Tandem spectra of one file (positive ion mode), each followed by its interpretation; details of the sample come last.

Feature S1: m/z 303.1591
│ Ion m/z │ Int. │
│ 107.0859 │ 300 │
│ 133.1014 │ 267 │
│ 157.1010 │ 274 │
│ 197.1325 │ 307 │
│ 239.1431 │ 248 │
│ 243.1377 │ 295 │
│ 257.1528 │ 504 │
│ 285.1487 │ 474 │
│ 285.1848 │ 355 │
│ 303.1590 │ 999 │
Composition C18H23O4+; not identified further. (p = 1.00). It comes off at 540 s.
Peaks:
  107.0859: C8H11+
  157.1010: C12H13+
  197.1325: C15H17+
  239.1431: C17H19O+ (loss of CH2O2 + H2O)
  243.1377: C16H19O2+ (loss of C2H4O2)
  285.1487: C18H21O3+ (loss of H2O)
  303.1590: precursor

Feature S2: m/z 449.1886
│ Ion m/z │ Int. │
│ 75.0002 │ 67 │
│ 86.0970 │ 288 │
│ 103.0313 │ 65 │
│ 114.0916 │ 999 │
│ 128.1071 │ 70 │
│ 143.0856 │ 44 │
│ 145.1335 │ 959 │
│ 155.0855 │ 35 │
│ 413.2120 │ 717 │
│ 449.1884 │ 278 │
Mass differences fit HCl to 413.2120. Fragments with one fitting formula: 145.1335 C7H17N2O+, 128.1071 C7H14NO+, 114.0916 C6H12NO+, 86.0970 C5H12N+. Often a marker: 86.0970 (leucine or isoleucine immonium); isomers are possible. Formula: undetermined. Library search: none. It comes off at 549 s.

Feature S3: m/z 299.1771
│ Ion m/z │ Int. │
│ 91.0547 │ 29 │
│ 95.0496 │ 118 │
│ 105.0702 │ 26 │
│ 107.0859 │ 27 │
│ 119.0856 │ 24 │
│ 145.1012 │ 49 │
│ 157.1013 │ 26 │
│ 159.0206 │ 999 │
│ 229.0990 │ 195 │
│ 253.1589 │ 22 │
Tentative formulas, best first: C16H28O3P+, score 0.70. Top candidate: [M+H]+ of C16H27O3P. Under C16H28O3P+: fragments: 229.0990 C11H18O3P+, 159.0206 C6H8O3P+. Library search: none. It comes off at 565 s.

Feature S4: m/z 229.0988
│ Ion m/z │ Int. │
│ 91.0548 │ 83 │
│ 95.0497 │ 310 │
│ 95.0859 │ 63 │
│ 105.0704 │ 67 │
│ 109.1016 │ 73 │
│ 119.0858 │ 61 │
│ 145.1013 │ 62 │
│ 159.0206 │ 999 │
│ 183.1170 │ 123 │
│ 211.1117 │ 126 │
Tentative composition C13H18KO+. This ion alone may not settle the call. (p = 0.50). It comes off at 565 s.
Peaks:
  91.0548: C7H7+
  95.0497: C6H7O+
  95.0859: C7H11+
  105.0704: C8H9+
  109.1016: C8H13+
  119.0858: C9H11+
  159.0206: C8H8KO+ (loss of C5H10)

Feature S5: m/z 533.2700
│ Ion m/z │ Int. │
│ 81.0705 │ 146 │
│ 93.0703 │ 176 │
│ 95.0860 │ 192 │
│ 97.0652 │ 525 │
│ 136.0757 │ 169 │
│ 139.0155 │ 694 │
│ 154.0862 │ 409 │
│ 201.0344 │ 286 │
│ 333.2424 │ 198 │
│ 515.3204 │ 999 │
Fragments with one fitting formula: 154.0862 C8H12NO2+, 136.0757 C8H10NO+, 97.0652 C6H9O+, 95.0860 C7H11+, 93.0703 C7H9+, 81.0705 C6H9+. Often a marker: 136.0757 (tyrosine immonium); isomers are possible. Formula: undetermined. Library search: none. It comes off at 566 s.

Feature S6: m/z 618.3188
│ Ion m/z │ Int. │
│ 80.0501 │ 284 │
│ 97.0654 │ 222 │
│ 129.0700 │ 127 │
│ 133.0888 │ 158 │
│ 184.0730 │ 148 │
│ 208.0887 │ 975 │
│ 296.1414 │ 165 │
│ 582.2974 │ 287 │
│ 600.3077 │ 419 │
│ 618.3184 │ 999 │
Tentative formulas, best first: C33H49NO8P+, score 0.83; C35H44N3O7+, score 0.12. Top candidate: [M+H]+ of C33H48NO8P. Under C33H49NO8P+: fragment formulas: 600.3077 C33H47NO7P+, 582.2974 C33H45NO6P+, 296.1414 C15H23NO3P+, 184.0730 C5H15NO4P+, 129.0700 C10H9+, 97.0654 C6H9O+, 80.0501 C5H6N+. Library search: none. It comes off at 566 s.

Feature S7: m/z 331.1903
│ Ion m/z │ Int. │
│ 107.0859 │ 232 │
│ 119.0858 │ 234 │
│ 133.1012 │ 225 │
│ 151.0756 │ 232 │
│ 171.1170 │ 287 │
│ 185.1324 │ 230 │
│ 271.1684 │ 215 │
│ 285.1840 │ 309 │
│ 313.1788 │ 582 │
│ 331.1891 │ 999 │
Composition C20H27O4+; not identified further. (p = 0.99). It comes off at 570 s.
Peaks:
  107.0859: C8H11+
  119.0858: C9H11+
  151.0756: C9H11O2+
  171.1170: C13H15+
  185.1324: C14H17+
  331.1891: precursor

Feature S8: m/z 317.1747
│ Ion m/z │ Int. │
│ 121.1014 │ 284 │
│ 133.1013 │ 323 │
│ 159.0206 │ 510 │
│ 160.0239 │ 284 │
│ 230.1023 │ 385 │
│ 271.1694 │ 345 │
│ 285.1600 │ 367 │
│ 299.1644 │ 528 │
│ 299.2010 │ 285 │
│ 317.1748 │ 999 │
Tentative composition C19H25O4+. (p = 0.82). It comes off at 570 s.
Peaks:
  121.1014: C9H13+
  271.1694: C18H23O2+ (loss of CH2O2)
  299.1644: C19H23O3+ (loss of H2O)
  317.1748: precursor

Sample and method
Source given for the study: environmental samples
MS platform: Q Exactive
Preparation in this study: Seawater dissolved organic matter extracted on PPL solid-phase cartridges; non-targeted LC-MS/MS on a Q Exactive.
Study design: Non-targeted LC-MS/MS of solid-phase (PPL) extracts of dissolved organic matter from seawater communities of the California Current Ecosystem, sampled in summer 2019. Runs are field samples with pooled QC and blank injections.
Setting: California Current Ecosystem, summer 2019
Extract: PPL solid-phase extraction
Material: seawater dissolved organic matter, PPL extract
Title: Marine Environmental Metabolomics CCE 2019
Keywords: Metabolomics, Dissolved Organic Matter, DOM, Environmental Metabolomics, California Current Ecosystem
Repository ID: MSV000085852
